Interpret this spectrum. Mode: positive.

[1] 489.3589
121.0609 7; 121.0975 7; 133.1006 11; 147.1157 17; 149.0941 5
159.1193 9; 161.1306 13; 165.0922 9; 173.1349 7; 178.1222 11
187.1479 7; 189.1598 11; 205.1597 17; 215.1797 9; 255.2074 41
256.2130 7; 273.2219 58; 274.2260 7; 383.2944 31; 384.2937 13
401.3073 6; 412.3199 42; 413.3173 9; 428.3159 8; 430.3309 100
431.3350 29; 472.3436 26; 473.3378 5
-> Best ion formula, uncertain: C30H49O5+. This ion alone may not settle the call. Some main peaks are unassigned, so the spectrum may be mixed. Retention 213 s.

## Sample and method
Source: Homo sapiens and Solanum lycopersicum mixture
Instrument: maXis
Study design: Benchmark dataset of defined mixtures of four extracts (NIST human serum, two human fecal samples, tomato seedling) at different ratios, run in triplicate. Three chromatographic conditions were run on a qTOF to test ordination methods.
Sample: material: mixture of human serum (NIST SRM 1950), human fecal extracts and tomato seedling extract; serum percent: 0; extract: 70/30 methanol/water, SPE Oasis HLB
Project: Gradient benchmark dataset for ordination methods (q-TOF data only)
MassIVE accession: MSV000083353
